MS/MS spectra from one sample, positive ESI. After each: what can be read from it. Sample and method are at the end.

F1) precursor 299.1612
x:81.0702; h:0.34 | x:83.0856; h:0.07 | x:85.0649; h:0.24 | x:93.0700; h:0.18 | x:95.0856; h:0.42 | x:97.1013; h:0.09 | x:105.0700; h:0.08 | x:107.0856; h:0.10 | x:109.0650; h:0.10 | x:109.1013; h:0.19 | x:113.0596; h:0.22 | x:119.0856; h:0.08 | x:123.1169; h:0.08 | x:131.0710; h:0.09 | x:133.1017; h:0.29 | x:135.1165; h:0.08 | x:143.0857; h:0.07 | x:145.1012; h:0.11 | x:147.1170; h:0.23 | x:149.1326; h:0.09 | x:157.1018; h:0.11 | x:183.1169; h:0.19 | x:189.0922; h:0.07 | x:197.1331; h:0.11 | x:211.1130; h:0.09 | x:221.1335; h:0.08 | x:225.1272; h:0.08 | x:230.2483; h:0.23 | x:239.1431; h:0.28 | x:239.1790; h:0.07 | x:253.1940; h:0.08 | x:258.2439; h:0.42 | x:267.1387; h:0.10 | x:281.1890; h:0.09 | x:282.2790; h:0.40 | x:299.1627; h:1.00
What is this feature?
Small ions: 149.1326 C11H17+, 147.1170 C11H15+, 143.0857 C11H11+, 135.1165 C10H15+, 133.1017 C10H13+, 131.0710 C6H11O3+, 123.1169 C9H15+, 119.0856 C9H11+, 113.0596 C6H9O2+, 109.1013 C8H13+, 109.0650 C7H9O+, 107.0856 C8H11+, 105.0700 C8H9+, 97.1013 C7H13+, 95.0856 C7H11+, 93.0700 C7H9+, 85.0649 C5H9O+, 83.0856 C6H11+, 81.0702 C6H9+. No confident formula. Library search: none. RT = 622 s

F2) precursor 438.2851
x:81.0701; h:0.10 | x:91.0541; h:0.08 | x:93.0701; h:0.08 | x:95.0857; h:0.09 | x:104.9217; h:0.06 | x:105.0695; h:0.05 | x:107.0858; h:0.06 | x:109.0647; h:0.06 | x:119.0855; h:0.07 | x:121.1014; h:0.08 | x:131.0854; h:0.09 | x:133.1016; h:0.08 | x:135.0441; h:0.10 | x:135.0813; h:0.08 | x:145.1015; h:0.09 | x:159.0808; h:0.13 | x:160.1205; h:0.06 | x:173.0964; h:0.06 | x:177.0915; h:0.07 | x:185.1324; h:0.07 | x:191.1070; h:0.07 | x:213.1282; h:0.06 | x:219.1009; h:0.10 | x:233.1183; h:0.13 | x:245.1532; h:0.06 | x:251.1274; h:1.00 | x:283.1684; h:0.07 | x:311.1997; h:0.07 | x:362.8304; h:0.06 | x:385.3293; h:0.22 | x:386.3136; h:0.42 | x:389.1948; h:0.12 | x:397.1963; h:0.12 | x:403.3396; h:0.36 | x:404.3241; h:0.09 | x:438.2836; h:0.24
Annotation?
Small ions: 133.1016 C10H13+, 131.0854 C10H11+, 121.1014 C9H13+, 119.0855 C9H11+, 109.0647 C7H9O+, 107.0858 C8H11+, 95.0857 C7H11+, 93.0701 C7H9+, 91.0541 C7H7+, 81.0701 C6H9+. No confident formula. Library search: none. RT = 614 s

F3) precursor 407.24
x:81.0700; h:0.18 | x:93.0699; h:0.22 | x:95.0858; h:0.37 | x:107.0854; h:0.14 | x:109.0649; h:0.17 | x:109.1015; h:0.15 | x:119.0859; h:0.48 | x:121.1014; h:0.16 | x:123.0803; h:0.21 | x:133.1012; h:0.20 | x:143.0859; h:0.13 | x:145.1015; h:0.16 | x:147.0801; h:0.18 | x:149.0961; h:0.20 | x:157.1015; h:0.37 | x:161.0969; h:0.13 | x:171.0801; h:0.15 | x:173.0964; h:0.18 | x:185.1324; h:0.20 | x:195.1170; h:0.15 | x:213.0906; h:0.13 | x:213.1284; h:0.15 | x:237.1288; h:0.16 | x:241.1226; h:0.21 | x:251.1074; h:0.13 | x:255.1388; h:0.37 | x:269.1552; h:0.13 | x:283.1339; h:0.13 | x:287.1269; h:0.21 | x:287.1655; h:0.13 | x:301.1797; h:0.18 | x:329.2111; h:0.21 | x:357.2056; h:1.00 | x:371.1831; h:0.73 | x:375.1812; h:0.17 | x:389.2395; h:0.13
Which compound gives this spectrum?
Small ions: 149.0961 C10H13O+, 147.0801 C10H11O+, 143.0859 C11H11+, 133.1012 C10H13+, 123.0803 C8H11O+, 121.1014 C9H13+, 119.0859 C9H11+, 109.1015 C8H13+, 109.0649 C7H9O+, 107.0854 C8H11+, 95.0858 C7H11+, 93.0699 C7H9+, 81.0700 C6H9+. No confident formula. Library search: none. RT = 596 s

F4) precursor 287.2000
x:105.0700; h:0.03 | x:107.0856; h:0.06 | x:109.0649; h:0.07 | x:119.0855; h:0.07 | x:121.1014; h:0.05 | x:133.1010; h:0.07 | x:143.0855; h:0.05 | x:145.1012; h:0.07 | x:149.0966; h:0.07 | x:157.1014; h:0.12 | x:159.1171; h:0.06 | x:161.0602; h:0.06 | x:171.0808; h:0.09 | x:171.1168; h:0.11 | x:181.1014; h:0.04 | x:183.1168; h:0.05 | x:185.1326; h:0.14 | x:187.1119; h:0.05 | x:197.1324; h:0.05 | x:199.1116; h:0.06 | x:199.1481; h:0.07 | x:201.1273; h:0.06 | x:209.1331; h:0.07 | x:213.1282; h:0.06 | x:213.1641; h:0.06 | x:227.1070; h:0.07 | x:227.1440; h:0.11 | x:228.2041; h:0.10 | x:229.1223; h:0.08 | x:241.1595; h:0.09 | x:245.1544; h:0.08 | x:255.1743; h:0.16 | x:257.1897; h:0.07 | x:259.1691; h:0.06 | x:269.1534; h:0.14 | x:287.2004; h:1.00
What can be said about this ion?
Small ions: 171.1168 C13H15+, 159.1171 C12H15+, 149.0966 C10H13O+, 143.0855 C11H11+, 133.1010 C10H13+, 121.1014 C9H13+, 119.0855 C9H11+, 109.0649 C7H9O+, 107.0856 C8H11+, 105.0700 C8H9+. No confident formula. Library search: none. RT = 588 s

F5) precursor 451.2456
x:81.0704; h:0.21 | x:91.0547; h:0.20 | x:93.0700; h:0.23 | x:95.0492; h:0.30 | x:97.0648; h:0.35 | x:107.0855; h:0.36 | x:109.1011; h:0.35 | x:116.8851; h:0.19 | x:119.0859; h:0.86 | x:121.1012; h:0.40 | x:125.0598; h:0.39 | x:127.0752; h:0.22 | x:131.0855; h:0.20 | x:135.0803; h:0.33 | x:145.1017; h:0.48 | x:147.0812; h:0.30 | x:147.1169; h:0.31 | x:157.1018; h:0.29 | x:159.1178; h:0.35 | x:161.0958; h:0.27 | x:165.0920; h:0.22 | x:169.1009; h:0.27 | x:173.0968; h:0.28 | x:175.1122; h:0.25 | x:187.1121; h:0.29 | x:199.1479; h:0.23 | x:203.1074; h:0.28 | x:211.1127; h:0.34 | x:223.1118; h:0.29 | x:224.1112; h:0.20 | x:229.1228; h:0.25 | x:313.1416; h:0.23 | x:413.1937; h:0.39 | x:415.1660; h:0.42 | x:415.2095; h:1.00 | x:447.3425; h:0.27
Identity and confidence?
Small ions: 169.1009 C13H13+, 161.0958 C11H13O+, 147.1169 C11H15+, 135.0803 C9H11O+, 131.0855 C10H11+, 127.0752 C7H11O2+, 125.0598 C7H9O2+, 121.1012 C9H13+, 119.0859 C9H11+, 109.1011 C8H13+, 107.0855 C8H11+, 97.0648 C6H9O+, 95.0492 C6H7O+, 93.0700 C7H9+, 91.0547 C7H7+, 81.0704 C6H9+. Commonly read as 91.0547 (benzyl or tropylium), though other structures fit. No confident formula. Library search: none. RT = 602 s

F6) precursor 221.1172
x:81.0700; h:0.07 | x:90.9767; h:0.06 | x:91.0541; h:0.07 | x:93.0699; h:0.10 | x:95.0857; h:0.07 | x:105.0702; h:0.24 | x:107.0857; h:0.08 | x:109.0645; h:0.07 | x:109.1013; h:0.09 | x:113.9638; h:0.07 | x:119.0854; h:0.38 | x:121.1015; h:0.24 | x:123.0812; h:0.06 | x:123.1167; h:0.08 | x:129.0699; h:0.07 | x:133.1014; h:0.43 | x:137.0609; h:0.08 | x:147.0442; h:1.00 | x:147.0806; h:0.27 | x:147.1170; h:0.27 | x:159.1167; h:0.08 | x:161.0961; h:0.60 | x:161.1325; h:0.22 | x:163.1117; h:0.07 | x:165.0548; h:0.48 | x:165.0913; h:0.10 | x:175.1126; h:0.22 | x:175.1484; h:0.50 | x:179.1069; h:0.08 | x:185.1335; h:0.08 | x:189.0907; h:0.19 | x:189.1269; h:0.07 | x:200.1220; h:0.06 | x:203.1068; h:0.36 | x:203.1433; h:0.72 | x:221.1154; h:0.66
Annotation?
Small ions: 165.0913 C10H13O2+, 163.1117 C11H15O+, 161.1325 C12H17+, 159.1167 C12H15+, 147.1170 C11H15+, 133.1014 C10H13+, 129.0699 C10H9+, 123.1167 C9H15+, 121.1015 C9H13+, 119.0854 C9H11+, 109.1013 C8H13+, 109.0645 C7H9O+, 107.0857 C8H11+, 105.0702 C8H9+, 95.0857 C7H11+, 93.0699 C7H9+, 91.0541 C7H7+, 81.0700 C6H9+. No confident formula. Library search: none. RT = 602 s

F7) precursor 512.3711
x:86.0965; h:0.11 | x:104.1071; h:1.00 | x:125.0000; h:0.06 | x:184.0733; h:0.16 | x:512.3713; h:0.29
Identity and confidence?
Small ions: 104.1071 C5H14NO+, 86.0965 C5H12N+. Commonly read as 104.1071 (choline), though other structures fit. No confident formula. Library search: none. RT = 610 s

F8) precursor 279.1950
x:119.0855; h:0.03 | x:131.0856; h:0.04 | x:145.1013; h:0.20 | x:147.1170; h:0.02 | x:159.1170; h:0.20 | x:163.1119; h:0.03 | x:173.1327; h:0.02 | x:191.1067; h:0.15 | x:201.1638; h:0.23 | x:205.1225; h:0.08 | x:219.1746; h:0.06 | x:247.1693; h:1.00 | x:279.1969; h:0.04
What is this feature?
Small ions: 159.1170 C12H15+. No confident formula. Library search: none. RT = 620 s

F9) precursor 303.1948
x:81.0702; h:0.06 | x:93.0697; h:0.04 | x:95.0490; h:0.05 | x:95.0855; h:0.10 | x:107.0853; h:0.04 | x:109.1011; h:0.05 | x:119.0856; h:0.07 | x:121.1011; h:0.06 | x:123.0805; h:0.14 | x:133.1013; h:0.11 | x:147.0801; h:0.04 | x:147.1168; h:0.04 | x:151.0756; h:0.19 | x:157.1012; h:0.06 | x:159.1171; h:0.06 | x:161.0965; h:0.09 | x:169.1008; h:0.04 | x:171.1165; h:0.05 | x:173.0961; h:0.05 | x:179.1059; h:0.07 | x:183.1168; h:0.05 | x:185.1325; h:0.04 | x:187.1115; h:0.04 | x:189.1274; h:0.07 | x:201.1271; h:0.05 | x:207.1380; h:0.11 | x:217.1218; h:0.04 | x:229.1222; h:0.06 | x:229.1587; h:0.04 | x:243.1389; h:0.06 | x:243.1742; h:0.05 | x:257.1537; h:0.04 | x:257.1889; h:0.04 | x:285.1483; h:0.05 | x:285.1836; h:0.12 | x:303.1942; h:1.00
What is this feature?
Small ions: 171.1165 C13H15+, 169.1008 C13H13+, 159.1171 C12H15+, 151.0756 C9H11O2+, 147.1168 C11H15+, 133.1013 C10H13+, 123.0805 C8H11O+, 121.1011 C9H13+, 119.0856 C9H11+, 109.1011 C8H13+, 107.0853 C8H11+, 95.0855 C7H11+, 95.0490 C6H7O+, 93.0697 C7H9+, 81.0702 C6H9+. No confident formula. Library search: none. RT = 592 s

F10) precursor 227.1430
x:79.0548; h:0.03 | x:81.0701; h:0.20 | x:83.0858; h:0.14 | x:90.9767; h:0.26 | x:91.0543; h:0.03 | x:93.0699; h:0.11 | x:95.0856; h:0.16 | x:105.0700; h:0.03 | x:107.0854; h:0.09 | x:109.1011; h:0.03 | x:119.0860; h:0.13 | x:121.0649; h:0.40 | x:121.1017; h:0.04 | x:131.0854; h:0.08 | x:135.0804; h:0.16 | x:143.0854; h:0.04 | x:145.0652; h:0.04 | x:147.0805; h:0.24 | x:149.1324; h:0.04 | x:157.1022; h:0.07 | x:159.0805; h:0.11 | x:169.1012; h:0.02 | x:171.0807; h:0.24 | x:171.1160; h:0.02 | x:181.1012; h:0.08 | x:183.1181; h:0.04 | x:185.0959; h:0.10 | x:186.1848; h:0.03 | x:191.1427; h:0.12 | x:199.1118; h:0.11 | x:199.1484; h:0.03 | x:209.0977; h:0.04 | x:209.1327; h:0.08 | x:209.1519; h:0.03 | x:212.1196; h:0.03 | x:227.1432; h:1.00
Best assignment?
Small ions: 169.1012 C13H13+, 149.1324 C11H17+, 143.0854 C11H11+, 135.0804 C9H11O+, 131.0854 C10H11+, 121.1017 C9H13+, 121.0649 C8H9O+, 119.0860 C9H11+, 109.1011 C8H13+, 107.0854 C8H11+, 105.0700 C8H9+, 95.0856 C7H11+, 93.0699 C7H9+, 91.0543 C7H7+, 83.0858 C6H11+, 81.0701 C6H9+, 79.0548 C6H7+. No confident formula. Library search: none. RT = 593 s

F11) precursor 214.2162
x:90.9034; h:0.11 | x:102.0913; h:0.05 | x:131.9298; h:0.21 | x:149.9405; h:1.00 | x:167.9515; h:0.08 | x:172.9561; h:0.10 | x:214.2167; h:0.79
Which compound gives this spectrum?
Reads as inorganic or metal-containing ion. Confidence 0.80. RT = 617 s

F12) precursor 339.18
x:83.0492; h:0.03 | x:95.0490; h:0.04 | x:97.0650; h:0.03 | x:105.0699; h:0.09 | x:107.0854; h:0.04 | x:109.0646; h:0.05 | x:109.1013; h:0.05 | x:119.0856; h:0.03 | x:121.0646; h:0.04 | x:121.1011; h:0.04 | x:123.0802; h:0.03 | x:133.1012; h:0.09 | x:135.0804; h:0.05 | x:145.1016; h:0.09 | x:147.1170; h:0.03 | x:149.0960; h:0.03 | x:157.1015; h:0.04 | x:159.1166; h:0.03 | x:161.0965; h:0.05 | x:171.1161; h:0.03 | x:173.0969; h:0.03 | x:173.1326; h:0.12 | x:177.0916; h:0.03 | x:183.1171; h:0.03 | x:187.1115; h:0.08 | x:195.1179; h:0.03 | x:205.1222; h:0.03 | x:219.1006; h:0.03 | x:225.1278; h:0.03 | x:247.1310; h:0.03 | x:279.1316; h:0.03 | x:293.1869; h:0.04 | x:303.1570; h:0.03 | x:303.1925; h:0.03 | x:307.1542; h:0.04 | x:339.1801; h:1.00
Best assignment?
Small ions: 173.1326 C13H17+, 159.1166 C12H15+, 149.0960 C10H13O+, 147.1170 C11H15+, 135.0804 C9H11O+, 133.1012 C10H13+, 123.0802 C8H11O+, 121.1011 C9H13+, 121.0646 C8H9O+, 119.0856 C9H11+, 109.1013 C8H13+, 109.0646 C7H9O+, 107.0854 C8H11+, 105.0699 C8H9+, 97.0650 C6H9O+, 95.0490 C6H7O+, 83.0492 C5H7O+. No confident formula. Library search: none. RT = 596 s

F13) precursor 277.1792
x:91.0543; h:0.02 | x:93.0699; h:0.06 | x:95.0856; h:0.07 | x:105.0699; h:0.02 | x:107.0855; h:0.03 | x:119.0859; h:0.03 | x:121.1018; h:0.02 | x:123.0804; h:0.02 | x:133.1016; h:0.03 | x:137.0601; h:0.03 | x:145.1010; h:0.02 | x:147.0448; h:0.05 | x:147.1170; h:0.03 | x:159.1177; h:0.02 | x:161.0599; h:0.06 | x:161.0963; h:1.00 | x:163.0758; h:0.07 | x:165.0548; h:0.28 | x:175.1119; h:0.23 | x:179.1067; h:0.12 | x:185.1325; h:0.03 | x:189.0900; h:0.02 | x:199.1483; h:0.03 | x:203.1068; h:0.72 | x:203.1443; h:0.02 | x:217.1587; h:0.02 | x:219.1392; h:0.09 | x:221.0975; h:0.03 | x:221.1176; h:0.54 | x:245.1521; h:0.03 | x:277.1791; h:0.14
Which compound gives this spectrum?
Small ions: 95.0856 C7H11+, 93.0699 C7H9+. No confident formula. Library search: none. RT = 622 s

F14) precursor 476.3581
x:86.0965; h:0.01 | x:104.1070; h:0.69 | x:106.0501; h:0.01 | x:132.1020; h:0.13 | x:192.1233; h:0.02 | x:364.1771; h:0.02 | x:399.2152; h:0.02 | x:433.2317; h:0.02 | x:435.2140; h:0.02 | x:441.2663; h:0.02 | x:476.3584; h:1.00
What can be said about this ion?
Small ions: 132.1020 C6H14NO2+, 104.1070 C5H14NO+. Commonly read as 104.1070 (choline), though other structures fit. No confident formula. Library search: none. RT = 612 s

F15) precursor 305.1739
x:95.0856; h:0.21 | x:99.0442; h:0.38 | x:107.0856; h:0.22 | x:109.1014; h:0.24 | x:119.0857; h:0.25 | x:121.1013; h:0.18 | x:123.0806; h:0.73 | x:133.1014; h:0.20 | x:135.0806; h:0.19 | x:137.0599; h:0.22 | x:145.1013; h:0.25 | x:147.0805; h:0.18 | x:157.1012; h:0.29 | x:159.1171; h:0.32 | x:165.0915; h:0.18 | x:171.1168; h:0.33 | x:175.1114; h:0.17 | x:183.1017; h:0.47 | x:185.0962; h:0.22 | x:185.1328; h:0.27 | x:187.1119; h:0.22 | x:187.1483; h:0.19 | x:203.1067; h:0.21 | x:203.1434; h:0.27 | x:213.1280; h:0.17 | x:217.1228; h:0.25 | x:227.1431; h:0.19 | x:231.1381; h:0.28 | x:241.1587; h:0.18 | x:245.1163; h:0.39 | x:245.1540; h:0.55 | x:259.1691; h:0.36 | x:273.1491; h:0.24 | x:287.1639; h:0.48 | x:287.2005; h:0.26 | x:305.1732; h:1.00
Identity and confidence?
Small ions: 171.1168 C13H15+, 165.0915 C10H13O2+, 159.1171 C12H15+, 137.0599 C8H9O2+, 135.0806 C9H11O+, 133.1014 C10H13+, 123.0806 C8H11O+, 121.1013 C9H13+, 119.0857 C9H11+, 109.1014 C8H13+, 107.0856 C8H11+, 99.0442 C5H7O2+, 95.0856 C7H11+. No confident formula. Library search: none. RT = 586 s

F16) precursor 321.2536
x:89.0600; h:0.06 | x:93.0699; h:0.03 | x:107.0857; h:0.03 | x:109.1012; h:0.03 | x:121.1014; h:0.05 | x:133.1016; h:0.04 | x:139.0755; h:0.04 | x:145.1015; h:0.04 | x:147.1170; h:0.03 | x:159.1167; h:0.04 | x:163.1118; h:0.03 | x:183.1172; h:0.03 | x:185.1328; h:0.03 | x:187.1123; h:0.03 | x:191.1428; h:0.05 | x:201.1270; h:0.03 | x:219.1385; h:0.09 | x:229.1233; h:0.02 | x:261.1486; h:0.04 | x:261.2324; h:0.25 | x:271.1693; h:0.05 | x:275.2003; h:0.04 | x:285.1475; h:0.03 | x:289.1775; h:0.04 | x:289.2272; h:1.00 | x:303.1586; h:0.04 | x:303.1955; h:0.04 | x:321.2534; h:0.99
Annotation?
Small ions: 89.0600 C4H9O2+. No confident formula. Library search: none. RT = 600 s

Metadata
Source given for the study: environmental samples
Acquired on: Q Exactive
Sample metadata: method: C18 reverse phase, positive ESI, Q Exactive; latitude and longitude as deposited: 34.85 N, 121.53 W; material: seawater dissolved organic matter; extract: PPL solid-phase extraction, methanol elution
Title: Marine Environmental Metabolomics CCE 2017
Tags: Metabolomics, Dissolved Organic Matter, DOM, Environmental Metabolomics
